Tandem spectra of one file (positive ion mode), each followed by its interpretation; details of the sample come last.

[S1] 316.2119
62.0605 = 5 <C2H8NO+>
72.0811 = 8 <C4H10N+>
81.0701 = 7 <C6H9+>
84.0811 = 3
85.0285 = 8 <C4H5O2+>
87.0442 = 74 <C4H7O2+>
89.0599 = 4
102.0914 = 100 <C5H12NO+>
115.0389 = 4 <C5H7O3+>
116.0706 = 3
123.1168 = 22 <C9H15+ loss of C7H15NO5>
128.1070 = 4 <C7H14NO+ loss of C9H16O4>
131.0705 = 5 <C6H11O3+ loss of C10H19NO2>
134.0271 = 4
137.0598 = 5 <C8H9O2+ loss of C8H21NO3>
149.0597 = 12 <C9H9O2+ loss of C7H21NO3>
171.1495 = 4
175.0967 = 15 <C8H15O4+ loss of C8H15NO>
216.1233 = 3
259.1158 = 4
263.1497 = 3
316.2113 = 46 <precursor>
Ion C16H30NO5+, likely [M+H]+ of C16H29NO5; structure open. Estimated probability 0.72. Elutes at 115 s.
Ranked candidates for C16H29NO5 [M+H]+: 22% COC(=O)CCC(=O)OCCN1C(C)(C)CC(O)CC1(C)C; 9% CC1(C)CC(OC(=O)CCCC(=O)O)CC(C)(C)N1CCO (in silico); 6% C=C(CC(=O)OC)OOCCN1C(C)(C)CC(O)CC1(C)C; 63% none of these

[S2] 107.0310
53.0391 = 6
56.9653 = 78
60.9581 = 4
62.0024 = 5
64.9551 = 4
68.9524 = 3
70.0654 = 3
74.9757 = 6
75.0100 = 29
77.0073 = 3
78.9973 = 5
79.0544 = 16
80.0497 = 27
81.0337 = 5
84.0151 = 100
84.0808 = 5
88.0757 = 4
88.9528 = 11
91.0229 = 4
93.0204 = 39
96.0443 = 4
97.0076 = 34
No formula scored well. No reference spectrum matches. Elutes at 116 s.

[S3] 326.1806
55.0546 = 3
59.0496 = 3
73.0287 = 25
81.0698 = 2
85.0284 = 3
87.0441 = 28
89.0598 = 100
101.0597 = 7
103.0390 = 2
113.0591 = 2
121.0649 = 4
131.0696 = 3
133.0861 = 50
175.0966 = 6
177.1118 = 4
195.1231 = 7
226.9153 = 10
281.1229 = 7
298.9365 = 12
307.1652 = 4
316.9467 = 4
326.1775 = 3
Ranked ion formulas (unconfirmed): C13H28NO8+ 0.77. The first would be C13H24O8 as [M+NH4]+. Under C13H28NO8+: fragments: 281.1229 C11H21O8+, 195.1231 C8H19O5+, 175.0966 C8H15O4+, 101.0597 C5H9O2+, 89.0598 C4H9O2+, 87.0441 C4H7O2+, 73.0287 C3H5O2+. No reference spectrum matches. Elutes at 116 s.

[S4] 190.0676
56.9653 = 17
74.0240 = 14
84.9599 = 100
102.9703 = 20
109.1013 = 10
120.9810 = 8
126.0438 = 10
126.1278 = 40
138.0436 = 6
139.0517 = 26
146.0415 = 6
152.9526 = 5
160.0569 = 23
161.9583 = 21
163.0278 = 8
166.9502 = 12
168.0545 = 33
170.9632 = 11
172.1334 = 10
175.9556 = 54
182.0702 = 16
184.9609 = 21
Losses from the precursor: CH2O to 160.0569. No formula scored well. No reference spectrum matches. Elutes at 116 s.

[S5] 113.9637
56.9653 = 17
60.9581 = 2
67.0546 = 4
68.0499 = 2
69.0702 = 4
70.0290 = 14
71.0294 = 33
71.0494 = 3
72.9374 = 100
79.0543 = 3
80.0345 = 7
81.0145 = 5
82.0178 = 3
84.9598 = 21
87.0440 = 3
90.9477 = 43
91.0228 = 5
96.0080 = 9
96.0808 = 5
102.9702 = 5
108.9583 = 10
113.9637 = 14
Reads as iron adduct ion (FeC2H4NO+). Estimated probability 0.97. Elutes at 116 s.

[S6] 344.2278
81.0700 = 5 <C6H9+>
86.0965 = 6
87.0442 = 66 <C4H7O2+>
89.0598 = 100 <C4H9O2+>
103.0389 = 13 <C4H7O3+>
103.0754 = 6 <C5H11O2+>
116.0708 = 11
123.1169 = 10 <C9H15+>
131.0703 = 10 <C6H11O3+>
133.0860 = 66
144.1020 = 26
158.1177 = 5 <C8H16NO2+ loss of C6H18O6>
163.0754 = 6 <C10H11O2+ loss of C4H23NO6>
163.0968 = 6 <C7H15O4+ loss of C7H19NO4>
175.0965 = 15 <C8H15O4+ loss of C6H19NO4>
177.1123 = 14 <C8H17O4+ loss of C6H17NO4>
221.0154 = 18
232.9284 = 23
239.0262 = 26
250.9383 = 8
281.0367 = 5
327.2014 = 26 <C14H31O8+ loss of NH3>
Ion formula C14H34NO8+; adduct and structure open. This scan alone may not settle the call. Estimated probability 0.97. Elutes at 117 s.

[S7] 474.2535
69.0340 = 5 <C4H5O+>
70.0654 = 7
73.0288 = 6 <C3H5O2+>
85.0286 = 34 <C4H5O2+>
87.0441 = 95 <C4H7O2+>
88.0394 = 14
89.0598 = 100 <C4H9O2+>
113.0234 = 14 <C5H5O3+>
129.0547 = 15 <C6H9O3+>
131.0342 = 7 <C5H7O4+>
133.0859 = 55
139.0392 = 20 <C7H7O3+>
177.1122 = 17 <C8H17O4+>
201.0761 = 21 <C9H13O5+>
214.9185 = 5
232.9282 = 7
250.9396 = 7
368.2260 = 5
393.2101 = 89
394.2133 = 49
439.2168 = 5 <C19H35O11+ loss of H2O + NH3>
456.2471 = 28
Ion C19H40NO12+, likely [M+NH4]+ of C19H36O12; structure open. Estimated probability 0.86. Elutes at 117 s.
Ranked candidates for C19H36O12 [M+NH4]+: 26% O=C(CC(=O)OCCOCCOCCOCCO)OCCOCCOCCOCCO; 6% O=C(CCC(O)C(=O)OCCOCCOCCOCCO)OCCOCCOCCO (in silico); 68% none of these

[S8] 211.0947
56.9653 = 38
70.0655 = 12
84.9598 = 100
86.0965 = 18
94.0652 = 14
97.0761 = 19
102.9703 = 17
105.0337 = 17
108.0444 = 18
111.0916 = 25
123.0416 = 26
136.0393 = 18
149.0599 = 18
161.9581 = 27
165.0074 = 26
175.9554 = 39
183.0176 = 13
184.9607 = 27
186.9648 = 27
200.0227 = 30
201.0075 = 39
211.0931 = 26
Small ions: 94.0652 C6H8N+, 70.0655 C4H8N+. No formula scored well. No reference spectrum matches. Elutes at 117 s.

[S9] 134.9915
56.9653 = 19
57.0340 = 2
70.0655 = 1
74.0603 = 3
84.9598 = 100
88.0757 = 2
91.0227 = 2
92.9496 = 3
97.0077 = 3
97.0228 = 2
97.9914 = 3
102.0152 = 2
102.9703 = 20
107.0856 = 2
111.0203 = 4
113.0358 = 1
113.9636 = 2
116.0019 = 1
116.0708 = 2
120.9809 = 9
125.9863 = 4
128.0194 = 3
Reads as inorganic or metal-containing ion. This scan alone may not settle the call. Estimated probability 0.78. Elutes at 117 s.

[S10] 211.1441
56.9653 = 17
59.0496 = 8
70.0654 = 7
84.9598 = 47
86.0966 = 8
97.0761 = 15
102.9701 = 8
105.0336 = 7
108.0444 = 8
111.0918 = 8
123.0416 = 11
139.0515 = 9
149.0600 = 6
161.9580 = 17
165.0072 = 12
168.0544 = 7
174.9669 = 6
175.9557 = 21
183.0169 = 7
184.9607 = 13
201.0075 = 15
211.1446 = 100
Ion formula probably C11H19N2O2+. Much of the strong signal is not assigned to this ion. Elutes at 118 s.

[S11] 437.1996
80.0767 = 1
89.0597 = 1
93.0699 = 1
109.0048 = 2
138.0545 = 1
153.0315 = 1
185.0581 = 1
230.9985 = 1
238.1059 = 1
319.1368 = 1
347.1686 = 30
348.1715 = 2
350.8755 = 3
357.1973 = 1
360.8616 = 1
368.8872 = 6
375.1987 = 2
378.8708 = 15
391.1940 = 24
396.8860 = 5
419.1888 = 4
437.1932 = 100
Losses from the precursor: H2O to 419.1888, CH2O2 to 391.1940. No formula scored well. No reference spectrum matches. Elutes at 118 s.

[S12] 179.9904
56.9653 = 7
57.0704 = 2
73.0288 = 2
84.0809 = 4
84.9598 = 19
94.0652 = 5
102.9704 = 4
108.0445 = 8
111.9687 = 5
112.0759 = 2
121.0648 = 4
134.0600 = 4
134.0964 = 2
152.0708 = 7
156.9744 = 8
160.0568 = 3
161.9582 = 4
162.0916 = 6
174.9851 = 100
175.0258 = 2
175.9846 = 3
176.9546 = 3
No formula scored well. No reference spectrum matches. Elutes at 119 s.

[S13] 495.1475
56.0201 = 3
87.0440 = 4 <C4H7O2+>
89.0599 = 37 <C4H9O2+>
97.0270 = 3
124.9998 = 18
133.0858 = 16
138.0543 = 3
177.1130 = 3 <C8H17O4+>
233.0702 = 4
251.0804 = 4
277.0953 = 5
321.1216 = 5
375.2003 = 24
398.8876 = 3
398.9397 = 3
407.1621 = 7
463.0266 = 4
479.2273 = 3
495.1483 = 100 <precursor>
Ion formula probably C21H28NaO12+. This scan alone may not settle the call. Estimated probability 0.71. Elutes at 119 s.

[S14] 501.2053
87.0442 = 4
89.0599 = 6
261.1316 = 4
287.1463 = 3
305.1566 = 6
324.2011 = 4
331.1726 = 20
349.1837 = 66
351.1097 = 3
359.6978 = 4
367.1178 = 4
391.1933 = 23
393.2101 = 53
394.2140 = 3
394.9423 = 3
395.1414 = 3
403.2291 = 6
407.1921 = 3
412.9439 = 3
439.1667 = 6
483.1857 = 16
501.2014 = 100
Small ions: 89.0599 C4H9O2+, 87.0442 C4H7O2+. Ranked ion formulas (unconfirmed): C26H33N2O6S+ 0.20. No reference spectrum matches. Elutes at 119 s.

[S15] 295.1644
56.9652 = 4
73.0286 = 7 <C3H5O2+>
79.0545 = 4 <C6H7+>
81.0700 = 3 <C6H9+>
84.9598 = 4
86.0965 = 16 <C5H12N+>
87.0442 = 11 <C4H7O2+>
89.0597 = 10
91.0541 = 3 <C7H7+>
101.0596 = 4 <C5H9O2+ loss of C10H14N2O2>
121.0648 = 8 <C8H9O+ loss of C7H14N2O3>
133.0858 = 4
136.0757 = 61 <C8H10NO+ loss of C7H13NO3>
161.1073 = 27 <C10H13N2+ loss of C5H10O4>
204.9329 = 4
230.9314 = 3
232.9281 = 3
248.9400 = 18
254.9104 = 18
258.9074 = 3
272.9210 = 11
295.1647 = 100 <precursor>
Ion C15H23N2O4+, likely [M+H]+ of C15H22N2O4; structure open. Estimated probability 0.88. Elutes at 120 s.
Ranked candidates for C15H22N2O4 [M+H]+: 14% H-Tyr-Leu-OH, CC(C)CC(NC(=O)C(N)Cc1ccc(O)cc1)C(=O)O; 5% CCCCC(NC(=O)C(N)Cc1ccc(O)cc1)C(=O)O; 4% H-Tyr-Ile-OH, CCC(C)C(NC(=O)C(N)Cc1ccc(O)cc1)C(=O)O; 3% CC(C)(C)C(NC(=O)C(N)Cc1ccc(O)cc1)C(=O)O; 74% none of these

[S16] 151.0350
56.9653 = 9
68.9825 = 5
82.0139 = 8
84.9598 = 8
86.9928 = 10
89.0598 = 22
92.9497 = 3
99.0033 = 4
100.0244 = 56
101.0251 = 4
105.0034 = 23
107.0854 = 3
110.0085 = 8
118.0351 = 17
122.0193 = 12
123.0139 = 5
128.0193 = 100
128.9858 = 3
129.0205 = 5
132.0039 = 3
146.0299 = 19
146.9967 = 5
Reads as magnesium adduct ion (MgC5H7N2O2+). Estimated probability 0.79. Elutes at 120 s.

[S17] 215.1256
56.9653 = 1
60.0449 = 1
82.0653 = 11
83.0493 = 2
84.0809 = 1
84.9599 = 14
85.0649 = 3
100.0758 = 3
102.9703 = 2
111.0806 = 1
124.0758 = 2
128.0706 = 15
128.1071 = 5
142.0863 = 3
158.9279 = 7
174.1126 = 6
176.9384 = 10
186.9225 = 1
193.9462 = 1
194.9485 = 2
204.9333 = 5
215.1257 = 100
Reads as inorganic or metal-containing ion. This scan alone may not settle the call. Estimated probability 0.78. Elutes at 120 s.

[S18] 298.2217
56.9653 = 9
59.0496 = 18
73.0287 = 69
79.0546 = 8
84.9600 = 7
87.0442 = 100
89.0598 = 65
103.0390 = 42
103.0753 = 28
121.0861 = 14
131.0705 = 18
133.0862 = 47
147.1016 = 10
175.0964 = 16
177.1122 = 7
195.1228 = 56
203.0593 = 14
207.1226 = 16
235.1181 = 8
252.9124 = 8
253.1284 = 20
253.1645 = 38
Losses from the precursor: C2H7N to 253.1645. Small ions: 121.0861 C5H13O3+, 89.0598 C4H9O2+, 87.0442 C4H7O2+, 79.0546 C6H7+, 73.0287 C3H5O2+, 59.0496 C3H7O+. No formula scored well. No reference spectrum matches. Elutes at 121 s.

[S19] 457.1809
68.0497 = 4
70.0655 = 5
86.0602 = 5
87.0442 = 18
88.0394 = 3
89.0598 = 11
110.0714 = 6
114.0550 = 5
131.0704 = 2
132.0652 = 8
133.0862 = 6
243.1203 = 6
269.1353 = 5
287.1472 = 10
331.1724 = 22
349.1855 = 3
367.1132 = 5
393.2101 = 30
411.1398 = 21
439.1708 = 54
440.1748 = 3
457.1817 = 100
Losses from the precursor: H2O to 439.1708, C2H6O to 411.1398. Small ions: 132.0652 C5H10NO3+, 114.0550 C5H8NO2+, 110.0714 C5H8N3+, 89.0598 C4H9O2+, 88.0394 C3H6NO2+, 87.0442 C4H7O2+, 86.0602 C4H8NO+, 70.0655 C4H8N+, 68.0497 C4H6N+. No formula scored well. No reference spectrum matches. Elutes at 121 s.

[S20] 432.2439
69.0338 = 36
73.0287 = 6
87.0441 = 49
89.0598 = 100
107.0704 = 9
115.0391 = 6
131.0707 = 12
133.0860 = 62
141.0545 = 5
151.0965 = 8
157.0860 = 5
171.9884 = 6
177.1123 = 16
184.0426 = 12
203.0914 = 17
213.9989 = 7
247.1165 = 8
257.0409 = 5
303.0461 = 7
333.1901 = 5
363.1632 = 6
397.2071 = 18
Losses from the precursor: H2O + NH3 to 397.2071. Small ions: 157.0860 C8H13O3+, 141.0545 C7H9O3+, 131.0707 C6H11O3+, 115.0391 C5H7O3+, 107.0704 C4H11O3+, 89.0598 C4H9O2+, 87.0441 C4H7O2+, 73.0287 C3H5O2+, 69.0338 C4H5O+. Ranked ion formulas (unconfirmed): C17H38NO11+ 0.46. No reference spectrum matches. Elutes at 121 s.

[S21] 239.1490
56.9653 = 2
57.0704 = 2
84.9598 = 13
85.0285 = 1
87.0443 = 2
89.0598 = 100 <C4H9O2+ (*CCOCCO)>
90.0632 = 2
95.0858 = 1
102.9703 = 2
107.0704 = 2
108.0445 = 2
133.0860 = 40
151.0968 = 3
177.1127 = 3
181.0838 = 2
188.9555 = 2
195.1232 = 4 <C8H19O5+ loss of C2H4O>
200.0230 = 2
206.9664 = 2
216.9505 = 8
234.9620 = 10
239.1485 = 5 <precursor>
Likely pentaethylene glycol, OCCOCCOCCOCCOCCO (C10H22O6, [M+H]+). Estimated probability 0.87. Elutes at 122 s.
Ranked candidates for C10H22O6 [M+H]+: 87% pentaethylene glycol, OCCOCCOCCOCCOCCO; 13% none of these

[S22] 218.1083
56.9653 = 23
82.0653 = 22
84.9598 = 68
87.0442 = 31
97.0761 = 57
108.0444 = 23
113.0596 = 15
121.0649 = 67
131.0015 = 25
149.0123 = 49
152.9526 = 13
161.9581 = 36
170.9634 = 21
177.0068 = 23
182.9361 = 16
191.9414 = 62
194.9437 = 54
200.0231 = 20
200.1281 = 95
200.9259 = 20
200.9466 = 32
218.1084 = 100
Small ions: 97.0761 C5H9N2+. No formula scored well. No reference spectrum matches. Elutes at 122 s.

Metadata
Organism: Homo sapiens
Instrument: Q Exactive
Study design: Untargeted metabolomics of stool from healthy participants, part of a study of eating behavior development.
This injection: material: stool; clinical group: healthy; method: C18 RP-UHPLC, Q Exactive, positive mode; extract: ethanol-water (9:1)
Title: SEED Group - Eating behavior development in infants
Tags: Metabolomics
MassIVE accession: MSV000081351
